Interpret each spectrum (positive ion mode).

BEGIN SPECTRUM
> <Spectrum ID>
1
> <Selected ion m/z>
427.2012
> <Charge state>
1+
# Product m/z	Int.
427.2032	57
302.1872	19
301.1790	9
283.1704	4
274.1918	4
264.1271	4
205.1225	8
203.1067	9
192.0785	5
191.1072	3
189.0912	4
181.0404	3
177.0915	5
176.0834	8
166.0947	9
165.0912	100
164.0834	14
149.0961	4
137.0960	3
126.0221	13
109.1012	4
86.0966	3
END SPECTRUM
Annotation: Ranked ion formulas (unconfirmed): C19H31N4O5S+ (score 0.14, explains 100%). Retention time: 246 s.

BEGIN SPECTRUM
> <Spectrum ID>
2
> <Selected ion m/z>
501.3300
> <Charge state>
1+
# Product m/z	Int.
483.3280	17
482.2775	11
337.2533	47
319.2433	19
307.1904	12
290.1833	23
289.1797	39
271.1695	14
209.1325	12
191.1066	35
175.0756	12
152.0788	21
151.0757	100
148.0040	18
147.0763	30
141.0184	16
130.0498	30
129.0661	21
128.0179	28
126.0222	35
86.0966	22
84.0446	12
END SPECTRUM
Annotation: [M+H-2H2O]+ of C29H48N2O7; a weak lead is Gln-CA, CC(CCC(=O)NC(CCC(N)=O)C(=O)O)C1CCC2C3C(O)CC4CC(O)CCC4(C)C3CC(O)C12C or something close to it. This scan alone may not settle the call. Retention time: 255 s.
Fragment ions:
  337.2533: C24H33O+
  319.2433: C24H31+
  307.1904: C18H27O4+
  289.1797: C18H25O3+
  271.1695: C18H23O2+
  209.1325: C16H17+
  191.1066: C12H15O2+
  175.0756: C11H11O2+
  151.0757: C9H11O2+
  147.0763: C5H11N2O3+
  141.0184: C6H5O4+
  130.0498: C5H8NO3+
  129.0661: C5H9N2O2+
  86.0966: C5H12N+
  84.0446: C4H6NO+
Chance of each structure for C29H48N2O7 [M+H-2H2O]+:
  Gln-CA, CC(CCC(=O)NC(CCC(N)=O)C(=O)O)C1CCC2C3C(O)CC4CC(O)CCC4(C)C3CC(O)C12C 0.37
  none of these 0.63

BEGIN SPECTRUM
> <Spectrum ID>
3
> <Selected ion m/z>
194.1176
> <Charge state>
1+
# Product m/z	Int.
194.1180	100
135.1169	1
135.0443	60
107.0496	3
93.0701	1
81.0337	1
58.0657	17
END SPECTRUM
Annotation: Tentatively (4-carboxyphenyl)methyl-trimethylazanium, C[N+](C)(C)Cc1ccc(C(=O)O)cc1 (C11H16NO2, [M]+). Retention time: 260 s.
Fragment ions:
  194.1180: C11H16NO2+ (precursor)
  135.0443: C8H7O2+ loss of C3H9N
  107.0496: C7H7O+ loss of C4H9NO
  58.0657: C3H8N+
Chance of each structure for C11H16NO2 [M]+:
  (4-carboxyphenyl)methyl-trimethylazanium, C[N+](C)(C)Cc1ccc(C(=O)O)cc1 0.57
  (3-carboxyphenyl)methyl-trimethylazanium, C[N+](C)(C)Cc1cccc(C(=O)O)c1 0.06
  none of these 0.37

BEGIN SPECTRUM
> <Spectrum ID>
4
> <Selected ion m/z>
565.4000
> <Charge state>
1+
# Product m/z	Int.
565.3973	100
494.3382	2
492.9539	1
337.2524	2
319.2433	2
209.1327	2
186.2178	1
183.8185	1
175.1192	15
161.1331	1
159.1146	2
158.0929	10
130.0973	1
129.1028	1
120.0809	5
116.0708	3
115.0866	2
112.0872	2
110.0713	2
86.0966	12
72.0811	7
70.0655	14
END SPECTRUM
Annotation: Fragments with one fitting formula: 161.1331 C12H17+, 130.0973 C5H12N3O+, 120.0809 C8H10N+, 116.0708 C5H10NO2+, 115.0866 C5H11N2O+, 112.0872 C5H10N3+, 110.0713 C5H8N3+, 86.0966 C5H12N+, 72.0811 C4H10N+, 70.0655 C4H8N+. Possible markers: 120.0809 (phenylalanine immonium), 86.0966 (leucine or isoleucine immonium), 70.0655 (proline immonium). Retention time: 250 s.

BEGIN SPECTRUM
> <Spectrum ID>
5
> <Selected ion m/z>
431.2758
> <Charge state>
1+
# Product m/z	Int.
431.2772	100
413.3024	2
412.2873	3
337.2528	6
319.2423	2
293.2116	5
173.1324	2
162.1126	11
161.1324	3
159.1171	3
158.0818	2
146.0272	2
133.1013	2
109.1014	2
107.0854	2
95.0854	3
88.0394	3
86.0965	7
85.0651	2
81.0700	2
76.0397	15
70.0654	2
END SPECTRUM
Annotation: Fragments with one fitting formula: 173.1324 C13H17+, 162.1126 C7H16NO3+, 161.1324 C12H17+, 159.1171 C12H15+, 158.0818 C7H12NO3+, 133.1013 C10H13+, 109.1014 C8H13+, 107.0854 C8H11+, 95.0854 C7H11+, 88.0394 C3H6NO2+, 86.0965 C5H12N+, 85.0651 C5H9O+, 81.0700 C6H9+, 76.0397 C2H6NO2+, 70.0654 C4H8N+. Possible markers: 86.0965 (leucine or isoleucine immonium), 70.0654 (proline immonium). Ranked ion formulas (unconfirmed): C21H39N2O7+ (score 0.20, explains 77%). Retention time: 255 s.

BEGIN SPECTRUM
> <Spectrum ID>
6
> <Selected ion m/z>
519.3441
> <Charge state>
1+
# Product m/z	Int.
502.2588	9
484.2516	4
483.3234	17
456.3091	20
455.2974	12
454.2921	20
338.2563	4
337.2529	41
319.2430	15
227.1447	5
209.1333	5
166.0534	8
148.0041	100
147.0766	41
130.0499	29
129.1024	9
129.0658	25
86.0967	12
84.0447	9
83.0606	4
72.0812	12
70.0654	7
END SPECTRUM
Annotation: [M+H-H2O]+ of C29H48N2O7; a weak lead is Gln-CA, CC(CCC(=O)NC(CCC(N)=O)C(=O)O)C1CCC2C3C(O)CC4CC(O)CCC4(C)C3CC(O)C12C or something close to it. Retention time: 256 s.
Fragment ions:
  483.3234: C29H43N2O4+ loss of 2 H2O
  337.2529: C24H33O+
  209.1333: C16H17+
  147.0766: C5H11N2O3+
  130.0499: C5H8NO3+
  129.0658: C5H9N2O2+
  86.0967: C5H12N+
  84.0447: C4H6NO+
  72.0812: C4H10N+
  70.0654: C4H8N+

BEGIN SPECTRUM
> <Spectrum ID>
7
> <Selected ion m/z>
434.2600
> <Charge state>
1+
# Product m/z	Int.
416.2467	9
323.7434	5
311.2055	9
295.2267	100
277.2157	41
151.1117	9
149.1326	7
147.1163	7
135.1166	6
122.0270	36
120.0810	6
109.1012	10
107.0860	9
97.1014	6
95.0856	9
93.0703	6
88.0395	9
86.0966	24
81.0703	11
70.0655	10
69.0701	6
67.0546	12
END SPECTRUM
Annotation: Fragments with one fitting formula: 149.1326 C11H17+, 147.1163 C11H15+, 135.1166 C10H15+, 120.0810 C8H10N+, 109.1012 C8H13+, 107.0860 C8H11+, 97.1014 C7H13+, 95.0856 C7H11+, 93.0703 C7H9+, 88.0395 C3H6NO2+, 86.0966 C5H12N+, 81.0703 C6H9+, 70.0655 C4H8N+, 69.0701 C5H9+, 67.0546 C5H7+. Possible markers: 86.0966 (leucine or isoleucine immonium). Retention time: 258 s.

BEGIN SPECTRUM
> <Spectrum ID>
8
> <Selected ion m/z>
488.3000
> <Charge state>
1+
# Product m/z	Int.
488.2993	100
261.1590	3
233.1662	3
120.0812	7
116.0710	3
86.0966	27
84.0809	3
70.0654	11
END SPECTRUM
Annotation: Tentative composition C28H42NO6+. Another ion of the same compound would help confirm this. Retention time: 243 s.
Fragment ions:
  488.2993: C28H42NO6+ (precursor)
  120.0812: C8H10N+
  116.0710: C5H10NO2+
  86.0966: C5H12N+
  84.0809: C5H10N+
  70.0654: C4H8N+

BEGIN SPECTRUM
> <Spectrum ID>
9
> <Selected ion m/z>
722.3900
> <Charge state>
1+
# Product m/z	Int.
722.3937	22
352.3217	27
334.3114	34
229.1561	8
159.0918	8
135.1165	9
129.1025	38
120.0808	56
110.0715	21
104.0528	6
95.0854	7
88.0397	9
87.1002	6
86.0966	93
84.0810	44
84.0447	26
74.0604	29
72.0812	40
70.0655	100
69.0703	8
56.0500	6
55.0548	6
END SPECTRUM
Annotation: Fragments with one fitting formula: 159.0918 C10H11N2+, 135.1165 C10H15+, 120.0808 C8H10N+, 110.0715 C5H8N3+, 95.0854 C7H11+, 88.0397 C3H6NO2+, 86.0966 C5H12N+, 84.0810 C5H10N+, 84.0447 C4H6NO+, 74.0604 C3H8NO+, 72.0812 C4H10N+, 70.0655 C4H8N+, 69.0703 C5H9+, 56.0500 C3H6N+, 55.0548 C4H7+. Possible markers: 120.0808 (phenylalanine immonium), 110.0715 (histidine immonium), 86.0966 (leucine or isoleucine immonium). Retention time: 245 s.

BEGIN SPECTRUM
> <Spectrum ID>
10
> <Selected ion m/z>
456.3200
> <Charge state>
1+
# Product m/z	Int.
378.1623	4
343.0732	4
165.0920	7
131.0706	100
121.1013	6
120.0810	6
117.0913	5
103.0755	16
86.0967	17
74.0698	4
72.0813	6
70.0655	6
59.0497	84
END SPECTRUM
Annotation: Fragments with one fitting formula: 165.0920 C10H13O2+, 131.0706 C6H11O3+, 121.1013 C9H13+, 120.0810 C8H10N+, 117.0913 C6H13O2+, 103.0755 C5H11O2+, 86.0967 C5H12N+, 72.0813 C4H10N+, 70.0655 C4H8N+, 59.0497 C3H7O+. Possible markers: 86.0967 (leucine or isoleucine immonium). Retention time: 258 s.

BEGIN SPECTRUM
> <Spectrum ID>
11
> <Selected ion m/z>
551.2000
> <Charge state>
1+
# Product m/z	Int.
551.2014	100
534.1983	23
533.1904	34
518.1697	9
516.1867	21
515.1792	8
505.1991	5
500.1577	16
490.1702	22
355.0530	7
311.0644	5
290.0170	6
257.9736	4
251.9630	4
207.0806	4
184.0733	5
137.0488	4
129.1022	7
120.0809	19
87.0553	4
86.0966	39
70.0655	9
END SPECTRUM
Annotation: Precursor loses H2O to 533.1904, 2 H2O to 515.1792. Fragments with one fitting formula: 120.0809 C8H10N+, 87.0553 C3H7N2O+, 86.0966 C5H12N+, 70.0655 C4H8N+. Possible markers: 120.0809 (phenylalanine immonium), 70.0655 (proline immonium). Retention time: 247 s.

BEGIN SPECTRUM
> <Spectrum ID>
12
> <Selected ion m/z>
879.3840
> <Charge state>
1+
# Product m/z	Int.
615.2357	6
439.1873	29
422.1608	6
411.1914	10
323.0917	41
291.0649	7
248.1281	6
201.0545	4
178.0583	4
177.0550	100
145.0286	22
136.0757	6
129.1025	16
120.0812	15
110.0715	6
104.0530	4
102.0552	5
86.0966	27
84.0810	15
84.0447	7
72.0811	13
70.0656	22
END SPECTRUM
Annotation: Fragments with one fitting formula: 136.0757 C8H10NO+, 120.0812 C8H10N+, 110.0715 C5H8N3+, 102.0552 C4H8NO2+, 86.0966 C5H12N+, 84.0810 C5H10N+, 84.0447 C4H6NO+, 72.0811 C4H10N+, 70.0656 C4H8N+. Possible markers: 120.0812 (phenylalanine immonium), 86.0966 (leucine or isoleucine immonium), 84.0810 (lysine or pipecolate immonium). Retention time: 245 s.

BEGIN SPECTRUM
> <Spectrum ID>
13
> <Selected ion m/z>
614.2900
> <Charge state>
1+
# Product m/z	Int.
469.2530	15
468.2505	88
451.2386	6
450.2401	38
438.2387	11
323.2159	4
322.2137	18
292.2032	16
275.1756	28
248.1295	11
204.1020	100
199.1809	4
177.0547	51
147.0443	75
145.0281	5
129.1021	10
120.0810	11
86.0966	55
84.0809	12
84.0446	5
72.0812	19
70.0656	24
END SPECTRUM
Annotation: Fragments with one fitting formula: 120.0810 C8H10N+, 86.0966 C5H12N+, 84.0809 C5H10N+, 72.0812 C4H10N+, 70.0656 C4H8N+. Possible markers: 86.0966 (leucine or isoleucine immonium), 70.0656 (proline immonium). Ranked ion formulas (unconfirmed): C32H44N3O7S+ (score 0.12, explains 100%). Retention time: 244 s.

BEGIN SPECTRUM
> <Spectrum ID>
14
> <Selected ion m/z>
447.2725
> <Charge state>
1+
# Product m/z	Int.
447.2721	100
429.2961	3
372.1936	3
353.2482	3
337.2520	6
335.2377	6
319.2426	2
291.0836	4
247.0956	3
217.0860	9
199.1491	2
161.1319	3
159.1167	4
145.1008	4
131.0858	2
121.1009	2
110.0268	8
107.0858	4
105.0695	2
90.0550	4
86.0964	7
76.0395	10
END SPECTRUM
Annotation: Fragments with one fitting formula: 159.1167 C12H15+, 145.1008 C11H13+, 131.0858 C10H11+, 121.1009 C9H13+, 107.0858 C8H11+, 105.0695 C8H9+, 90.0550 C3H8NO2+, 86.0964 C5H12N+, 76.0395 C2H6NO2+. Possible markers: 86.0964 (leucine or isoleucine immonium). Retention time: 255 s.

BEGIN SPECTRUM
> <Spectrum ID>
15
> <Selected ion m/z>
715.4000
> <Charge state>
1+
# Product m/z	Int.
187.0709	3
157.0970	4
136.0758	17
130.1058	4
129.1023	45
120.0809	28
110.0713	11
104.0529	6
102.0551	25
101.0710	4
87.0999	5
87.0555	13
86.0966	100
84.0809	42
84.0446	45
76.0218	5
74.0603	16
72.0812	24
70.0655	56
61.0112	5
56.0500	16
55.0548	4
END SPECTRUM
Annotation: Fragments with one fitting formula: 136.0758 C8H10NO+, 120.0809 C8H10N+, 110.0713 C5H8N3+, 102.0551 C4H8NO2+, 87.0555 C3H7N2O+, 86.0966 C5H12N+, 84.0809 C5H10N+, 84.0446 C4H6NO+, 74.0603 C3H8NO+, 72.0812 C4H10N+, 70.0655 C4H8N+, 56.0500 C3H6N+. Possible markers: 136.0758 (tyrosine immonium), 120.0809 (phenylalanine immonium), 86.0966 (leucine or isoleucine immonium). Retention time: 252 s.

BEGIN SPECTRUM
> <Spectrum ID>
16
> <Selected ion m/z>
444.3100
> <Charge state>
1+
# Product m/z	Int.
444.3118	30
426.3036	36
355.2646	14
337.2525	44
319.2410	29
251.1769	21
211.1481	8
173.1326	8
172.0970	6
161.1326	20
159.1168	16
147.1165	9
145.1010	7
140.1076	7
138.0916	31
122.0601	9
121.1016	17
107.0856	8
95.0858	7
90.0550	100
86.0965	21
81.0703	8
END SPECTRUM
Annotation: C27H42NO4+; most likely C27H45NO6 as [M+H-2H2O]+. No structure assigned. Retention time: 251 s.
Fragment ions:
  444.3118: C27H42NO4+ (precursor)
  355.2646: C24H35O2+ loss of C3H7NO2
  337.2525: C24H33O+
  319.2410: C24H31+
  211.1481: C16H19+
  173.1326: C13H17+
  172.0970: C8H14NO3+
  161.1326: C12H17+
  159.1168: C12H15+
  147.1165: C11H15+
  145.1010: C11H13+
  140.1076: C8H14NO+
  138.0916: C8H12NO+
  122.0601: C7H8NO+
  121.1016: C9H13+
  107.0856: C8H11+
  95.0858: C7H11+
  90.0550: C3H8NO2+
  86.0965: C5H12N+
  81.0703: C6H9+
Chance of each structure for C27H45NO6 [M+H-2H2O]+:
  Ala-aMCA, CC(NC(=O)CCC(C)C1CCC2C3C(O)C(O)C4CC(O)CCC4(C)C3CCC12C)C(=O)O (in silico) 0.22
  none of these 0.78

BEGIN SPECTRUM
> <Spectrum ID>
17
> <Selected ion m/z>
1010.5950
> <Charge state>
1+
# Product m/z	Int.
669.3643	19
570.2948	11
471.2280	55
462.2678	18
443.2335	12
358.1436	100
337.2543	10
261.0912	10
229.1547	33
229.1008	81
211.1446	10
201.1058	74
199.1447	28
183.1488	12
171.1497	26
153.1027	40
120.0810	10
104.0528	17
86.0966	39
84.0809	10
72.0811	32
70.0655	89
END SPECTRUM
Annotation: Fragments with one fitting formula: 171.1497 C9H19N2O+, 153.1027 C8H13N2O+, 120.0810 C8H10N+, 86.0966 C5H12N+, 84.0809 C5H10N+, 72.0811 C4H10N+, 70.0655 C4H8N+. Possible markers: 86.0966 (leucine or isoleucine immonium), 70.0655 (proline immonium). Retention time: 248 s.

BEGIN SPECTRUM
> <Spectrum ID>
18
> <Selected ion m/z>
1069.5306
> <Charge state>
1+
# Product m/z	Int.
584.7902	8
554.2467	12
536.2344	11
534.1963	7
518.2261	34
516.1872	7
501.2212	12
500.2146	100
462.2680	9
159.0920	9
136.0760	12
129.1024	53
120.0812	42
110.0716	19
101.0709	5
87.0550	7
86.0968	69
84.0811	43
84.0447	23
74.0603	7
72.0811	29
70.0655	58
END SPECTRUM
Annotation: Fragments with one fitting formula: 159.0920 C10H11N2+, 136.0760 C8H10NO+, 120.0812 C8H10N+, 110.0716 C5H8N3+, 101.0709 C4H9N2O+, 87.0550 C3H7N2O+, 86.0968 C5H12N+, 84.0811 C5H10N+, 84.0447 C4H6NO+, 74.0603 C3H8NO+, 72.0811 C4H10N+, 70.0655 C4H8N+. Possible markers: 120.0812 (phenylalanine immonium), 110.0716 (histidine immonium), 86.0968 (leucine or isoleucine immonium). Retention time: 252 s.

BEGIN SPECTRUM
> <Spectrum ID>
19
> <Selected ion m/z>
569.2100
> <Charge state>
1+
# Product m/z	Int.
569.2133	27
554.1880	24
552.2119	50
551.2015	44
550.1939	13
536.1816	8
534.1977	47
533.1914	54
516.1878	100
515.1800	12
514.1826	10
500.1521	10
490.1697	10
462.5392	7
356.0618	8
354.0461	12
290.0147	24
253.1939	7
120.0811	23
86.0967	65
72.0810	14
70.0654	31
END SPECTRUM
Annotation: Precursor loses H2O to 551.2015, 3 H2O to 515.1800. Ranked ion formulas (unconfirmed): C27H34N2NaO10+ (score 0.64, explains 87%). If right, neutral C27H34N2O10, [M+Na]+. If C27H34N2NaO10+: fragments: 551.2015 C27H32N2NaO9+, 516.1878 C26H30NO10+, 500.1521 C23H27NNaO10+, 356.0618 C14H14NO10+, 354.0461 C14H12NO10+, 290.0147 C9H8NO10+, 120.0811 C8H10N+, 86.0967 C5H12N+, 72.0810 C4H10N+, 70.0654 C4H8N+. Retention time: 251 s.

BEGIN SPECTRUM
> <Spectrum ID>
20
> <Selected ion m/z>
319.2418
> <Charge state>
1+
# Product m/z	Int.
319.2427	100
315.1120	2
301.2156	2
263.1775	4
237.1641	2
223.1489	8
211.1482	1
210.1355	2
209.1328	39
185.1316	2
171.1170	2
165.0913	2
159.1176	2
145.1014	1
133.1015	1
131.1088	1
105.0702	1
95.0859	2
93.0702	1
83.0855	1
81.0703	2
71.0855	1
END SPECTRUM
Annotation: Tentative composition C24H31+. Retention time: 251 s.
Fragment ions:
  319.2427: C24H31+ (precursor)
  237.1641: C18H21+ loss of C6H10
  223.1489: C17H19+ loss of C7H12
  209.1328: C16H17+
  159.1176: C12H15+
  95.0859: C7H11+
  81.0703: C6H9+

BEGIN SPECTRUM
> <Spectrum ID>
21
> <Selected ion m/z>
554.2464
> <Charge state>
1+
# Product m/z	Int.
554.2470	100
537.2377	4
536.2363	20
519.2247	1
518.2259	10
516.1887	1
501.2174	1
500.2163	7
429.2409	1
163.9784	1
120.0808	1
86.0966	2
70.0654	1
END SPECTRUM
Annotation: Precursor loses H2O to 536.2363, 2 H2O to 518.2259, 3 H2O to 500.2163. Fragments with one fitting formula: 86.0966 C5H12N+, 70.0654 C4H8N+. Ranked ion formulas (unconfirmed): C30H34F2N3O5+ (score 0.17, explains 76%). Retention time: 249 s.

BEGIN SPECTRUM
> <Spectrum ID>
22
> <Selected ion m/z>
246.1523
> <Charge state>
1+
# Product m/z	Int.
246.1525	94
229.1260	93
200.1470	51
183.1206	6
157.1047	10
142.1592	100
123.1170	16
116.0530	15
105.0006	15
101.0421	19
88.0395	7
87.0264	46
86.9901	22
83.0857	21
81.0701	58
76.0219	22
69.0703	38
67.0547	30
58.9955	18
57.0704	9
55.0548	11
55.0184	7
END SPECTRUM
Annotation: [M+H]+ of C12H23NO2S, probably 2-octyl-1,3-thiazolidine-4-carboxylic acid, CCCCCCCCC1NC(C(=O)O)CS1. Retention time: 260 s.
Fragment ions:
  246.1525: C12H24NO2S+ (precursor)
  229.1260: C12H21O2S+ loss of NH3
  200.1470: C11H22NS+ loss of CH2O2
  183.1206: C11H19S+ loss of CH5NO2
  157.1047: C9H17S+ loss of C3H7NO2
  142.1592: C9H20N+
  123.1170: C9H15+
  116.0530: C5H10NS+
  105.0006: C3H5O2S+
  101.0421: C5H9S+
  88.0395: C3H6NO2+
  87.0264: C4H7S+
  86.9901: C3H3OS+
  83.0857: C6H11+
  81.0701: C6H9+
  76.0219: C2H6NS+
  69.0703: C5H9+
  67.0547: C5H7+
  58.9955: C2H3S+
  57.0704: C4H9+ (piece *CCCC)
  55.0548: C4H7+
  55.0184: C3H3O+
Chance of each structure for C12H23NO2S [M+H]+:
  2-octyl-1,3-thiazolidine-4-carboxylic acid, CCCCCCCCC1NC(C(=O)O)CS1 0.70
  none of these 0.30

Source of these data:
Source: Mus musculus
Acquired on: Q Exactive
Extract: methanol-water (1:1)
Method: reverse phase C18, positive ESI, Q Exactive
Dataset: ABX 3D Mouse Plates 1-16
